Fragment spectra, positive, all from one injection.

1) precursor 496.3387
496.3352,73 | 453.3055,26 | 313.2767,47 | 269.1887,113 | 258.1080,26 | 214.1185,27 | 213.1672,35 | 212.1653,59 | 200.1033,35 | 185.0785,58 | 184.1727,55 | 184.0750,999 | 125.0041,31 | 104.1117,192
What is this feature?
Best ion formula, uncertain: C24H51NO7P+. This ion alone may not settle the call. RT 6.0 min.
Peaks:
  184.0750 C5H15NO4P+
  212.1653 C12H22NO2+
  269.1887 C12H30O4P+
  313.2767 C19H37O3+ (C5H14NO4P lost)

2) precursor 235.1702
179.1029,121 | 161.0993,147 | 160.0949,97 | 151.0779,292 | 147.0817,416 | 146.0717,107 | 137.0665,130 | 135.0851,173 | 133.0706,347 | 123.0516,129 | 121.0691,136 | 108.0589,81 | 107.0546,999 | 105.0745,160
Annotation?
Best ion formula, uncertain: C15H23O2+. This spectrum alone may not be enough to confirm it. Some main peaks are unassigned, so the spectrum may be mixed. RT 6.4 min.

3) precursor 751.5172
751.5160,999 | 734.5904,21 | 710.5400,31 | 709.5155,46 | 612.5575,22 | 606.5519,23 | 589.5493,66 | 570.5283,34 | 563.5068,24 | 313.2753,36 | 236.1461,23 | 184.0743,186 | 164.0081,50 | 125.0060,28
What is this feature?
Neutral losses: C2H2O to 709.5155. RT 6.9 min.

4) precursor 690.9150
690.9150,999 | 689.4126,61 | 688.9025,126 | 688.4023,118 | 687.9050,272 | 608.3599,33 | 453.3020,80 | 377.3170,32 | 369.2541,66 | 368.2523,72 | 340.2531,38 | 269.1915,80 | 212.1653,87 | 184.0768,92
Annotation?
Unknown. RT 6.6 min.

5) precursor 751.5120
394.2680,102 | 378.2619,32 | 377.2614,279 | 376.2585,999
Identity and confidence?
Best ion formula, uncertain: C42H67N6O6+. This ion alone may not settle the call. RT 5.2 min.
Peaks:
  394.2680 C16H36N5O6+

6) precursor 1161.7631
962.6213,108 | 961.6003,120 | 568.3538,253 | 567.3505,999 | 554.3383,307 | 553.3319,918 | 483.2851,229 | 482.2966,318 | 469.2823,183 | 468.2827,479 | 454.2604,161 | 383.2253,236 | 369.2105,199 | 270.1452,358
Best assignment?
Ion C57H101N12O13+, likely [M+H]+ of C57H100N12O13; structure open. RT 6.0 min.

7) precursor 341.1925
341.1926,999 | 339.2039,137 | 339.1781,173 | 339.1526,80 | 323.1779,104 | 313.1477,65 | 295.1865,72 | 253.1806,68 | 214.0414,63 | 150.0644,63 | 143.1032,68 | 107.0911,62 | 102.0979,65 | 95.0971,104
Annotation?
Best ion formula, uncertain: C16H30NaO6+. A better scan would help confirm this. RT 3.7 min.

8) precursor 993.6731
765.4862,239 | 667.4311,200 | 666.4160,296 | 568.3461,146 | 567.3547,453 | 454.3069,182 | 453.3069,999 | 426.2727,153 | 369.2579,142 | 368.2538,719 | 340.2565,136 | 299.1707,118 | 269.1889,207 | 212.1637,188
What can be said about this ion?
Ion C49H89N10O11+, likely [M+H]+ of C49H88N10O11; structure open. RT 5.6 min.
Peaks:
  212.1637 C8H18N7+
  269.1889 C14H25N2O3+

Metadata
Instrument: impact
Study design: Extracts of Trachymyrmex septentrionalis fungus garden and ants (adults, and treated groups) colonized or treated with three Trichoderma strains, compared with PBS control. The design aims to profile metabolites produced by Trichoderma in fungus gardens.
Run type: blank
Title: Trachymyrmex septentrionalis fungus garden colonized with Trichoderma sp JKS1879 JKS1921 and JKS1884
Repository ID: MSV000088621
